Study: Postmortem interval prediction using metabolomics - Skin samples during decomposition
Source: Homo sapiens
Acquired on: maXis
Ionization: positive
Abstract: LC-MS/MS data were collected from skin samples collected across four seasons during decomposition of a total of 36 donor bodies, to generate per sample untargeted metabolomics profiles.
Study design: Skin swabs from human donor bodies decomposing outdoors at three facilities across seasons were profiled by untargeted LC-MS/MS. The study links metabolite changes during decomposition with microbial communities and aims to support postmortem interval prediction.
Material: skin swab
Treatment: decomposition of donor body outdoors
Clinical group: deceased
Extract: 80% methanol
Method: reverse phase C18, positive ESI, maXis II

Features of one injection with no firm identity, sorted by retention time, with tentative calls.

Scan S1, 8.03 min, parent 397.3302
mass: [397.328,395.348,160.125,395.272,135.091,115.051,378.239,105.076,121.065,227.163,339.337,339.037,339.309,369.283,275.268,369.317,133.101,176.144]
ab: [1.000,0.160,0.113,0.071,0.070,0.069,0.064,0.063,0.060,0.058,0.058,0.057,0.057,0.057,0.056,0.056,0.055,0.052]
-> Best ion formula, uncertain: C24H45O4+. This scan alone may not settle the call.

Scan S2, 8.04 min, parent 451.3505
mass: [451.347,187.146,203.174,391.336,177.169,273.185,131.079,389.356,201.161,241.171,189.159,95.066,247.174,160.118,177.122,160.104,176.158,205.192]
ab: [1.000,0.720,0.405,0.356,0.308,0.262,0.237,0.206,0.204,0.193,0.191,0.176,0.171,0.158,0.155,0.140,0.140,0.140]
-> No confident formula. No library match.

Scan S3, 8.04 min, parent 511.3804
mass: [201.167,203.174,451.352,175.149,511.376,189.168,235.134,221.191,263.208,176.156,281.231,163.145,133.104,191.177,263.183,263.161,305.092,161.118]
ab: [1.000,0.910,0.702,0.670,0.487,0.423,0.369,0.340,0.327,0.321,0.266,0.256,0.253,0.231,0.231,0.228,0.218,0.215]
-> Best ion formula, uncertain: C30H55O4S+.

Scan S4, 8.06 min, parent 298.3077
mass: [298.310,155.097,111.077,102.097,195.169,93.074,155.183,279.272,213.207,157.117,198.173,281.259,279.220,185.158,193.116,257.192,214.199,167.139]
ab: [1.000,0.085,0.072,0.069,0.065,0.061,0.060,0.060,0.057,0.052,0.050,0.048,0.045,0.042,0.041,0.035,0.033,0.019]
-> Best ion formula, uncertain: C19H40NO+. This scan alone may not settle the call.

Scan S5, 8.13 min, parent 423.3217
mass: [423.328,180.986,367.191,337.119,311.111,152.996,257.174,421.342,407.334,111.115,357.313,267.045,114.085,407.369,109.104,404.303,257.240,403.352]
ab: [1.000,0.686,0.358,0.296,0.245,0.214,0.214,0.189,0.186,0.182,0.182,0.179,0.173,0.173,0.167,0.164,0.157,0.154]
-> Best ion formula, uncertain: C27H44NaO2+. This ion alone may not settle the call. Some main peaks are unassigned, so the spectrum may be mixed.

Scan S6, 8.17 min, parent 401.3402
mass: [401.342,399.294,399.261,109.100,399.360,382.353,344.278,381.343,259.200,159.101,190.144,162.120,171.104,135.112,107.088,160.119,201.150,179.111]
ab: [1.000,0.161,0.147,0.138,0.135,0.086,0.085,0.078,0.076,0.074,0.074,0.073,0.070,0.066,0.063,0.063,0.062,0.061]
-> Best ion formula, uncertain: C27H45O2+. This scan alone may not settle the call.

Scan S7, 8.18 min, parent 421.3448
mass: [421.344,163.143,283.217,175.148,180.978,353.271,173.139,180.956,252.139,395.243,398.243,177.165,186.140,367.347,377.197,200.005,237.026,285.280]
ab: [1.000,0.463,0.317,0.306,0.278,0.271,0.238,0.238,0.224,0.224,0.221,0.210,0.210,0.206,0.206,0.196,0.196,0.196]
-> Best ion formula, uncertain: C28H46NaO+. This ion alone may not settle the call. Some main peaks are unassigned, so the spectrum may be mixed.

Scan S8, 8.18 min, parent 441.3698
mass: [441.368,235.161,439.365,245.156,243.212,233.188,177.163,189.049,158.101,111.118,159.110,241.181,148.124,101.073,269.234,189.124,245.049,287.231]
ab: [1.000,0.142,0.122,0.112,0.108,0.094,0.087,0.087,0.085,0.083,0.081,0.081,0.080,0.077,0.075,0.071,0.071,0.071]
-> Best ion formula, uncertain: C30H49O2+. This scan alone may not settle the call.

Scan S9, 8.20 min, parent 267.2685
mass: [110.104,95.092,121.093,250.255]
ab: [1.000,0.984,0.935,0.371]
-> Ion formula C18H35O+; adduct and structure open. This scan alone may not settle the call.

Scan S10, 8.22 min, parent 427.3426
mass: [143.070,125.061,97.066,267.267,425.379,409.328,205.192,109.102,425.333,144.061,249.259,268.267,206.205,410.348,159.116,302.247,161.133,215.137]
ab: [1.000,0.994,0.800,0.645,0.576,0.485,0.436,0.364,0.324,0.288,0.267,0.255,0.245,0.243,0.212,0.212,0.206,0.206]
ann: ["C7H11O3+","C7H9O2+","C6H9O+","C18H35O+ loss of C7H12O4",null,"C25H45O4+ loss of H2O",null,"C8H13+",null,null,"C18H33+ loss of C7H14O5",null,null,null,"C12H15+",null,"C12H17+",null]
-> C25H47O5+; most likely C25H46O5 as [M+H]+. No structure assigned. This scan alone may not settle the call. Confidence 0.76.

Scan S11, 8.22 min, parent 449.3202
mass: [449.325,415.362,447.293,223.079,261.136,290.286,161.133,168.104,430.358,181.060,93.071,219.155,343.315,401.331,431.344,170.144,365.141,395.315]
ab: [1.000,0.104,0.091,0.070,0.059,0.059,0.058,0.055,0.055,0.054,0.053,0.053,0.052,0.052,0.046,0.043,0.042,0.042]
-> Ion formula C25H46NaO5+; adduct and structure open. This ion alone may not settle the call.

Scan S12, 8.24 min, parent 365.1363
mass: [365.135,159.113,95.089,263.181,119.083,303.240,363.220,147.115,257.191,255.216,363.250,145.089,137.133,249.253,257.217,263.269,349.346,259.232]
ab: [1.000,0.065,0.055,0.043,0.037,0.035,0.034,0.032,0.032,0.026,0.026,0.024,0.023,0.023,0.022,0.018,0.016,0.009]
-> Best ion formula, uncertain: C20H22NaO5+. This ion alone may not settle the call.

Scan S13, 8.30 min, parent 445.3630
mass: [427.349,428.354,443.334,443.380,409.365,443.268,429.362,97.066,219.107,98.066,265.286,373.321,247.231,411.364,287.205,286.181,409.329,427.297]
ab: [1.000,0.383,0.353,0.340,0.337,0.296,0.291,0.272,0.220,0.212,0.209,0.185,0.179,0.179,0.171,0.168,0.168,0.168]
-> Best ion formula, uncertain: C29H49O3+. This scan alone may not settle the call. Some main peaks are unassigned, so the spectrum may be mixed.

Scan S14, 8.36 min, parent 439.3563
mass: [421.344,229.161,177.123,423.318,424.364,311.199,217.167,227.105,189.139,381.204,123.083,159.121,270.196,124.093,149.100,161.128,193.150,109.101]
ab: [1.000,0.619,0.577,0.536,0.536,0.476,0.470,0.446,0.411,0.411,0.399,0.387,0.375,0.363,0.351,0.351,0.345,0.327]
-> Candidate ion formulas, none certain: C25H47N2O4+ (score 0.09, explains 58%). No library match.

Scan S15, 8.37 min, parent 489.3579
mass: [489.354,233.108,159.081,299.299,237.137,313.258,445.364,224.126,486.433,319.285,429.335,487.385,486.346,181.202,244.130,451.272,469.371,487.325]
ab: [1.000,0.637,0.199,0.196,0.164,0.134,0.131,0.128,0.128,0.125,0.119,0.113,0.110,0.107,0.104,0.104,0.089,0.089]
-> Best ion formula, uncertain: C28H50NaO5+. This scan alone may not settle the call.

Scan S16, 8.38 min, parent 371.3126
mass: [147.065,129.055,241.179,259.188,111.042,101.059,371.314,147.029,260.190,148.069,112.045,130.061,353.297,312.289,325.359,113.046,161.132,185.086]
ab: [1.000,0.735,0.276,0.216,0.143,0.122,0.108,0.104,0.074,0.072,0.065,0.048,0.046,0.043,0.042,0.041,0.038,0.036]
ann: ["C6H11O4+","C6H9O3+","C14H25O3+ loss of C8H18O","C14H27O4+ loss of C8H16",null,"C5H9O2+","precursor",null,null,null,null,null,null,null,null,null,null,null]
-> Tentatively Di(2-ethylhexyl) adipate, CCCCC(CC)COC(=O)CCCCC(=O)OCC(CC)CCCC (C22H42O4, [M+H]+). Class: Fatty Acyls. Confidence 0.54.
Chance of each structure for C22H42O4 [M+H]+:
  Di(2-ethylhexyl) adipate, CCCCC(CC)COC(=O)CCCCC(=O)OCC(CC)CCCC 0.54
  Dioctyl adipate, CCCCCCCCOC(=O)CCCCC(=O)OCCCCCCCC 0.12
  bis(6-methylheptyl) hexanedioate, CC(C)CCCCCOC(=O)CCCCC(=O)OCCCCCC(C)C 0.04
  other 0.30

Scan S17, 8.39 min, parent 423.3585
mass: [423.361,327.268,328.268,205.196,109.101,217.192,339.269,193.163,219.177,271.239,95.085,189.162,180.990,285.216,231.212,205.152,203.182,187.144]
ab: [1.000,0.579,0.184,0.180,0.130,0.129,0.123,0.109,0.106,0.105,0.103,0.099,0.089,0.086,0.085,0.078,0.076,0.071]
ann: ["precursor","C23H35O+ loss of C7H12",null,"C15H25+","C8H13+",null,"C24H35O+ loss of C6H12",null,"C15H23O+",null,"C7H11+","C14H21+",null,null,"C17H27+ loss of C13H20O",null,null,null]
-> C30H47O+; most likely C30H46O as [M+H]+. No structure assigned. This scan alone may not settle the call. Confidence 0.79.

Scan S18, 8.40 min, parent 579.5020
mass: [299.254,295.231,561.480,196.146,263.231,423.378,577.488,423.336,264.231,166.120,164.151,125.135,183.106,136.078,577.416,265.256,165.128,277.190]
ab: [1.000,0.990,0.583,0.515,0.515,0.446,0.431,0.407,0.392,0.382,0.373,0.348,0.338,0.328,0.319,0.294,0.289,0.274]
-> Best ion formula, uncertain: C36H67O5+. This scan alone may not settle the call. Some main peaks are unassigned, so the spectrum may be mixed.

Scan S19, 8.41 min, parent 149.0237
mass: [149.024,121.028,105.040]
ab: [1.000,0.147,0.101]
ann: ["precursor","C7H5O2+ loss of CO",null]
-> Best ion formula, uncertain: C8H5O3+. This scan alone may not settle the call. Confidence 0.86.

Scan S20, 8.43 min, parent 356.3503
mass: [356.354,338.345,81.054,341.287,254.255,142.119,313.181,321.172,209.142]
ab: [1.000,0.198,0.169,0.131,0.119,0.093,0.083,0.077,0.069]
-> Best ion formula, uncertain: C22H46NO2+.

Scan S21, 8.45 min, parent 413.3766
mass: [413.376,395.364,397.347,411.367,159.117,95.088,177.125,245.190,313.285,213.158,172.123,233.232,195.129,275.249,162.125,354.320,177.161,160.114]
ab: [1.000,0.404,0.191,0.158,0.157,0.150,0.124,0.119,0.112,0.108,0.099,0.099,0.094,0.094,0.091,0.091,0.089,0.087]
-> Best ion formula, uncertain: C29H49O+.

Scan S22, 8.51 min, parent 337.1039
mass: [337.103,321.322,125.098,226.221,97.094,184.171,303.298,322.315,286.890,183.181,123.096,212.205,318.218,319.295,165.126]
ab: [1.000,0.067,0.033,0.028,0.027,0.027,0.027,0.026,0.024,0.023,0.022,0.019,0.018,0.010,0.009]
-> Best ion formula, uncertain: C18H18NaO5+. This ion alone may not settle the call.

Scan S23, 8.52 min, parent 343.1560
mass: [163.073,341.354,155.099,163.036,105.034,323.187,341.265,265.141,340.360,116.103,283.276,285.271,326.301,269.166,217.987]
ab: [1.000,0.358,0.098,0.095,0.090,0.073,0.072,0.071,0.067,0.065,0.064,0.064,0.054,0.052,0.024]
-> Best ion formula, uncertain: C20H23O5+. This scan alone may not settle the call. Some main peaks are unassigned, so the spectrum may be mixed.

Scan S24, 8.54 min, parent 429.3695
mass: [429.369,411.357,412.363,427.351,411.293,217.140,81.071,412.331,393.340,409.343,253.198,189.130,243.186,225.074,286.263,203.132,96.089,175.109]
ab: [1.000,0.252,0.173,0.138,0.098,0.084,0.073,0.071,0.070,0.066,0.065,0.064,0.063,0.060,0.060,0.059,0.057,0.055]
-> Best ion formula, uncertain: C29H49O2+. This scan alone may not settle the call.

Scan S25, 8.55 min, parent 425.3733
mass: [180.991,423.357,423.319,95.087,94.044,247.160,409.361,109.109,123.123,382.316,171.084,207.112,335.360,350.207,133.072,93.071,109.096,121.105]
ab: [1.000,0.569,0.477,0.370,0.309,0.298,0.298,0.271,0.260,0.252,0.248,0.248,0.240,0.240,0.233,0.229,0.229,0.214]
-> Best ion formula, uncertain: C30H49O+. This scan alone may not settle the call. Some main peaks are unassigned, so the spectrum may be mixed.
